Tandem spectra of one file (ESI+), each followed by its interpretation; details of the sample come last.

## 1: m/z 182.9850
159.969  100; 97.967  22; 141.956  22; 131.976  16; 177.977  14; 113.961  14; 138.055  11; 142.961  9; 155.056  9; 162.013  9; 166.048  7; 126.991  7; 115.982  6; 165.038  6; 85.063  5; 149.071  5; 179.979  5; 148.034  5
Reads as inorganic or metal-containing ion. Retention time: 0.6 min.

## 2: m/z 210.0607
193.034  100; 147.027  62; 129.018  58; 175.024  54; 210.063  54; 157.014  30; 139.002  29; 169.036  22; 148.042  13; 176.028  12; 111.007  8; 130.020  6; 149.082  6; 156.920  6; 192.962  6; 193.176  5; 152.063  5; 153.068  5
Losses from the precursor: NH3 to 193.034, H2O + NH3 to 175.024. Retention time: 0.4 min.

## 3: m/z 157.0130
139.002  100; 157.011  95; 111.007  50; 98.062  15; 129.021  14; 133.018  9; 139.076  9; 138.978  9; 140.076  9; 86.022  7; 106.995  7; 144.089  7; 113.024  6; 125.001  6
Losses from the precursor: H2O to 139.002, CH2O2 to 111.007. Retention time: 0.5 min.

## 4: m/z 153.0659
153.066  100 "precursor"; 136.041  26 "C7H6NO2+ (NH3 lost)"; 110.037  8; 92.051  4 "C6H6N+ (CH3NO2 lost)"; 138.016  3; 99.047  3; 121.037  2; 140.023  2; 108.040  2; 137.042  2; 138.043  1
Likely N1-Methyl-4-pyridone-3-carboxamide, Cn1ccc(=O)c(C(N)=O)c1 (C7H8N2O2, [M+H]+). Retention time: 0.4 min.
Possible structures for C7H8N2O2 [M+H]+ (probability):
- N1-Methyl-4-pyridone-3-carboxamide, Cn1ccc(=O)c(C(N)=O)c1: 74%
- other: 26%

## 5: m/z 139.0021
111.007  100 "C5H3O3+ (CO lost)"; 139.004  35 "precursor"; 121.062  12; 93.070  7; 121.010  6; 112.039  6; 112.009  5; 106.988  4
Tentative composition C6H3O4+. This scan alone may not settle the call. Retention time: 0.5 min.

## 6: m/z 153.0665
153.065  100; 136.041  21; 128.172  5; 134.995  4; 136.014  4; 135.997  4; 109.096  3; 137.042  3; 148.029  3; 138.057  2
Tentative composition C7H9N2O2+. Retention time: 0.4 min.

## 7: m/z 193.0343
129.019  100 "C5H5O4+ (CH2O2 + H2O lost)"; 147.028  53 "C5H7O5+ (CH2O2 lost)"; 139.001  44; 175.024  40 "C6H7O6+ (H2O lost)"; 157.012  37 "C6H5O5+ (2 H2O lost)"; 133.061  16; 111.005  14; 140.004  12; 115.008  10; 193.037  9; 148.031  8; 132.066  7; 164.985  6; 105.048  6; 118.940  6; 89.056  5; 141.061  4; 156.984  4
Tentatively Citric acid, O=C(O)CC(O)(CC(=O)O)C(=O)O (C6H8O7, [M+H]+). This scan alone may not settle the call. Retention time: 0.4 min.
Possible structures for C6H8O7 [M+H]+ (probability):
- Citric acid, O=C(O)CC(O)(CC(=O)O)C(=O)O: 58%
- Isocitric acid, O=C(O)CC(C(=O)O)C(O)C(=O)O: 4%
- 2-(dioxiran-3-ylmethyl)-2-hydroxybutanedioic acid, O=C(O)CC(O)(CC1OO1)C(=O)O: 3%
- 3,5,6-trihydroxy-4-oxooxane-2-carboxylic acid, O=C1C(O)C(O)OC(C(=O)O)C1O: 3%
- 1-hydroxypropane-1,1,3-tricarboxylic acid, O=C(O)CCC(O)(C(=O)O)C(=O)O: 3%
- other: 29%

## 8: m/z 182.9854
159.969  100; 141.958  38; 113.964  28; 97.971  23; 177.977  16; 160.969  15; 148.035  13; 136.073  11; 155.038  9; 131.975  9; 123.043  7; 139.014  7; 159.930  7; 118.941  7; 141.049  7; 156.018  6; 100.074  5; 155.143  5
Reads as inorganic or metal-containing ion. Retention time: 0.5 min.

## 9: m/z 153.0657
153.066  100 "precursor"; 136.038  21 "C7H6NO2+ (NH3 lost)"; 150.944  7; 113.058  4; 135.068  4; 128.058  4; 134.994  3; 137.040  2
Tentatively N1-Methyl-4-pyridone-3-carboxamide, Cn1ccc(=O)c(C(N)=O)c1 (C7H8N2O2, [M+H]+). Retention time: 0.5 min.
Possible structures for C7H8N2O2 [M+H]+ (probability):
- N1-Methyl-4-pyridone-3-carboxamide, Cn1ccc(=O)c(C(N)=O)c1: 61%
- 2-methyl-4-oxo-3H-pyridine-3-carboxamide, CC1=NC=CC(=O)C1C(N)=O: 6%
- other: 33%

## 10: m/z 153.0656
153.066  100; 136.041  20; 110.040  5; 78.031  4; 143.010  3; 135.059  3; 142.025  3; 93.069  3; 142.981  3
Composition C7H9N2O2+; not identified further. This scan alone may not settle the call. Retention time: 0.5 min.

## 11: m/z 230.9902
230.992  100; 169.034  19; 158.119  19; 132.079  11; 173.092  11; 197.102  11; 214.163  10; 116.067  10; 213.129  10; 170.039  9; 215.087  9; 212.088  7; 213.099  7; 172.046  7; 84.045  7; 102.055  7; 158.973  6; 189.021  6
Composition C6H8KO7+; not identified further. Another ion of the same compound would help confirm this. Retention time: 0.3 min.

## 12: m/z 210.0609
175.025  100; 193.034  84 "C6H9O7+ (NH3 lost)"; 210.060  67 "precursor"; 147.029  47 "C5H7O5+ (CH5NO2 lost)"; 129.018  43 "C5H5O4+ (CH7NO3 lost)"; 157.014  29 "C6H5O5+ (2 H2O + NH3 lost)"; 169.038  24; 139.002  19; 194.045  13; 140.007  10; 130.019  8; 148.039  6; 176.026  6; 165.044  5; 146.982  5; 190.981  5; 141.040  5 "C3H9O6+ (C3H3NO lost)"; 175.059  5
Composition C6H12NO7+; not identified further. This scan alone may not settle the call. Retention time: 0.4 min.
Possible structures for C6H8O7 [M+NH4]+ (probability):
- Citric acid, O=C(O)CC(O)(CC(=O)O)C(=O)O: 17%
- other: 83%

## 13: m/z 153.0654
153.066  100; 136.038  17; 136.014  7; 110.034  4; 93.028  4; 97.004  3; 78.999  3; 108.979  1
Composition C7H9N2O2+; not identified further. This scan alone may not settle the call. Retention time: 0.6 min.

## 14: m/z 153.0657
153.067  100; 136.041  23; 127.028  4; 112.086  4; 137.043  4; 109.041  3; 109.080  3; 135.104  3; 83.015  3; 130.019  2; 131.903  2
Tentatively N1-Methyl-4-pyridone-3-carboxamide, Cn1ccc(=O)c(C(N)=O)c1 (C7H8N2O2, [M+H]+). Retention time: 0.4 min.

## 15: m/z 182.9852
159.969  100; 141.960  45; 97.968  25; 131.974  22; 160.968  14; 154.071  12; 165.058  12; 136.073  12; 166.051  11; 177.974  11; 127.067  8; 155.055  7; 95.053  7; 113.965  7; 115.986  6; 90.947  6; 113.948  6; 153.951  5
Reads as inorganic or metal-containing ion. Retention time: 0.6 min.

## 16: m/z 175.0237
129.016  100; 157.012  68 "C6H5O5+ (H2O lost)"; 139.002  64; 111.007  18 "C5H3O3+ (CH2O2 + H2O lost)"; 84.959  10; 115.005  10; 158.121  8; 158.011  8; 149.022  8; 158.047  7; 165.006  7; 147.027  6; 102.054  6; 116.072  4
Composition C6H7O6+; not identified further. This scan alone may not settle the call. Retention time: 0.5 min.

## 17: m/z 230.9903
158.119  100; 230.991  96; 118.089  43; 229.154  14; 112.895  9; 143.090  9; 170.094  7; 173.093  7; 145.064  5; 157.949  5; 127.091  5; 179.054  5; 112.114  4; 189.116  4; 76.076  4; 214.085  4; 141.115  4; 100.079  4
Tentative composition C6H8KO7+. Another ion of the same compound would help confirm this. Some main peaks are unassigned, so the spectrum may be mixed. Retention time: 0.3 min.

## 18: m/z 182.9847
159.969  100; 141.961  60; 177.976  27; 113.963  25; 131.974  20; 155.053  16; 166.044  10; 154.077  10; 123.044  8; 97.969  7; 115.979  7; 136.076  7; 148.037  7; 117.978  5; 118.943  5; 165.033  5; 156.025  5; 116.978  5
Reads as inorganic or metal-containing ion. Retention time: 0.6 min.

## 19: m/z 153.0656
153.066  100 "precursor"; 136.039  23 "C7H6NO2+ (NH3 lost)"; 138.014  5; 125.070  4 "C6H9N2O+ (CO lost)"; 135.892  4; 134.071  3; 122.024  3 "C6H4NO2+ (CH5N lost)"; 135.056  3 "C7H7N2O+ (H2O lost)"; 83.012  2 "C4H3O2+ (C3H6N2 lost)"; 110.034  2
Tentatively N1-Methyl-4-pyridone-3-carboxamide, Cn1ccc(=O)c(C(N)=O)c1 (C7H8N2O2, [M+H]+). Retention time: 0.4 min.
Possible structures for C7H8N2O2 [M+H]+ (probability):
- N1-Methyl-4-pyridone-3-carboxamide, Cn1ccc(=O)c(C(N)=O)c1: 53%
- other: 47%

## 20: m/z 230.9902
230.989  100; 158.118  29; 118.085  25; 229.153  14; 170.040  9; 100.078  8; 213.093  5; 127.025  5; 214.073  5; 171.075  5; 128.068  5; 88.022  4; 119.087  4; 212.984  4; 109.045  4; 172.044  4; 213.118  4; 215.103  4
Unassigned. Retention time: 0.3 min.

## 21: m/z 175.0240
129.018  100 "C5H5O4+ (CH2O2 lost)"; 139.002  83; 157.013  80 "C6H5O5+ (H2O lost)"; 147.027  18 "C5H7O5+ (CO lost)"; 132.067  16; 115.005  12; 148.029  11; 175.028  11; 84.045  10; 114.057  10; 128.109  10; 163.960  9; 158.079  8; 108.877  7; 156.943  7; 116.070  7; 169.952  6; 111.010  5
Tentatively Citric acid, O=C(O)CC(O)(CC(=O)O)C(=O)O (C6H8O7, [M+H-H2O]+). This scan alone may not settle the call. Retention time: 0.5 min.
Possible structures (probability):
- Citric acid, O=C(O)CC(O)(CC(=O)O)C(=O)O as [M+H-H2O]+: 63%
- Aconitic acid, O=C(O)C=C(CC(=O)O)C(=O)O as [M+H]+: 7%
- other: 30%

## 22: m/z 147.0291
129.017  100 "C5H5O4+ (H2O lost)"; 129.065  21; 118.028  10; 86.063  9; 111.006  9; 130.052  7; 130.088  5; 118.944  5
Likely formula C5H6O5 ([M+H]+, ion C5H7O5+). This scan alone may not settle the call. Retention time: 0.5 min.
Possible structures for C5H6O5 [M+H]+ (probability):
- Acetonedicarboxylic acid, O=C(O)CC(=O)CC(=O)O: 26%
- 3-oxo-3-(2-oxoethoxy)propanoic acid, O=CCOC(=O)CC(=O)O: 4%
- other: 70%

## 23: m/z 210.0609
175.025  100 "C6H7O6+ (H2O + NH3 lost)"; 193.036  67; 210.061  46 "precursor"; 147.029  45 "C5H7O5+ (CH5NO2 lost)"; 129.019  42 "C5H5O4+ (CH7NO3 lost)"; 157.012  27 "C6H5O5+ (2 H2O + NH3 lost)"; 139.002  19; 169.040  17; 158.014  10; 194.038  10; 131.074  8; 163.018  7; 189.012  7; 130.027  7; 134.004  6; 176.028  6; 152.011  5; 100.040  5
Likely Citric acid, O=C(O)CC(O)(CC(=O)O)C(=O)O (C6H8O7, [M+NH4]+). Class: Carboxylic acids and derivatives. Retention time: 0.4 min.
Possible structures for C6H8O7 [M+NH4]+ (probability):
- Citric acid, O=C(O)CC(O)(CC(=O)O)C(=O)O: 78%
- Isocitric acid, O=C(O)CC(C(=O)O)C(O)C(=O)O: 3%
- other: 19%

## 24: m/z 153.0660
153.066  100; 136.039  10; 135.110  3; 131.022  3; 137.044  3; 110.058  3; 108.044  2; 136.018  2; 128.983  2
Tentatively N1-Methyl-4-pyridone-3-carboxamide, Cn1ccc(=O)c(C(N)=O)c1 (C7H8N2O2, [M+H]+). Retention time: 0.5 min.

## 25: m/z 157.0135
139.002  100; 157.012  51 "precursor"; 138.056  18; 111.007  16 "C5H3O3+ (CH2O2 lost)"; 121.053  16; 140.069  12; 98.064  11; 139.966  9; 139.076  8; 139.998  7; 116.046  6; 111.090  5
Likely formula C6H4O5 ([M+H]+, ion C6H5O5+). This scan alone may not settle the call. Retention time: 0.5 min.

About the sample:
Species: Mus musculus
Instrument: Bruker impact HD (Q-TOF)
Preparation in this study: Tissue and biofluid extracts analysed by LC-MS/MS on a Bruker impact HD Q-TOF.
Treatment: poly(I:C) (maternal immune stimulation)
Time: embryonic day 17.5
Material: urine
Dataset: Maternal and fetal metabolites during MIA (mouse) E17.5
